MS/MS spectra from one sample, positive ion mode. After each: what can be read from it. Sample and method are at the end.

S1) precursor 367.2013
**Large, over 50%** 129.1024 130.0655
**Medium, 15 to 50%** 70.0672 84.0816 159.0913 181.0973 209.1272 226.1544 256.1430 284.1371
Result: Low-mass fragments fit 159.0913 C10H11N2+, 130.0655 C9H8N+, 84.0816 C5H10N+. Possible markers: 159.0913 (tryptophan immonium), 130.0655 (indole methylene), 84.0816 (lysine or pipecolate immonium). No confident formula. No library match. RT 1.4 min.

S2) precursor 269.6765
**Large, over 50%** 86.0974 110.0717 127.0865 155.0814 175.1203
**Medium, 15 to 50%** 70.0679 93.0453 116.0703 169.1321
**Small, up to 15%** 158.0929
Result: No confident formula. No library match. RT 1.6 min.

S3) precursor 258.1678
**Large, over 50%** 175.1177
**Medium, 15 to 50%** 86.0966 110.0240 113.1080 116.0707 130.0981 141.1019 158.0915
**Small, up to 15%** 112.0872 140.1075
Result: Low-mass fragments fit 113.1080 C6H13N2+, 86.0966 C5H12N+. Possible markers: 86.0966 (leucine or isoleucine immonium). No confident formula. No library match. RT 2.0 min.

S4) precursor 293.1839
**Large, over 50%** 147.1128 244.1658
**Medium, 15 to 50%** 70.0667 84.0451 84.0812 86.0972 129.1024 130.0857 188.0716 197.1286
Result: Low-mass fragments fit 86.0972 C5H12N+, 84.0812 C5H10N+, 84.0451 C4H6NO+. Possible markers: 86.0972 (leucine or isoleucine immonium), 84.0812 (lysine or pipecolate immonium), 84.0451 (glutamate or glutamine fragment). No confident formula. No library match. RT 1.5 min.

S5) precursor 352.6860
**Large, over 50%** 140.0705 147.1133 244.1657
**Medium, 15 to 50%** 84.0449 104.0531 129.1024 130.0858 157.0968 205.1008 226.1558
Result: Low-mass fragments fit 84.0449 C4H6NO+. Possible markers: 84.0449 (glutamate or glutamine fragment). No confident formula. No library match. RT 1.6 min.

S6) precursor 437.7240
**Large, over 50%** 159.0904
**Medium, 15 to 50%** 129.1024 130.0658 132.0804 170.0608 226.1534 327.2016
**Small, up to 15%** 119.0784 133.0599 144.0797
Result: Low-mass fragments fit 132.0804 C9H10N+, 130.0658 C9H8N+. Possible markers: 130.0658 (indole methylene). No confident formula. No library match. RT 1.8 min.

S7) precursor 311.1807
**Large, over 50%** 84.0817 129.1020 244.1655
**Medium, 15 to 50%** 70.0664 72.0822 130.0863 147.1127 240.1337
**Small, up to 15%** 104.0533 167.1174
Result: Low-mass fragments fit 147.1127 C6H15N2O2+, 84.0817 C5H10N+. Possible markers: 84.0817 (lysine or pipecolate immonium). No confident formula. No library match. RT 1.7 min.

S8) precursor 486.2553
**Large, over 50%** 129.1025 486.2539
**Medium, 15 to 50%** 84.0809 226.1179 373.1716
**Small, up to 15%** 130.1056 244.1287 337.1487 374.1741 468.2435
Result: Tentative composition C21H36N5O8+. Estimated probability 0.80. RT 1.6 min.
Annotated peaks: 486.2539: C21H36N5O8+ (precursor) | 468.2435: C21H34N5O7+ | 373.1716: C15H25N4O7+ | 337.1487: C15H21N4O5+ | 244.1287: C10H18N3O4+ | 226.1179: C10H16N3O3+ | 129.1025: C6H13N2O+ | 84.0809: C5H10N+

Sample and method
Source given for the study: food metagenome
Instrument: maXis
Run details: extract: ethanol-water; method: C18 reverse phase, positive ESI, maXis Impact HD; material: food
Dataset: GFOP - Food - Plate1-26;28
Accession: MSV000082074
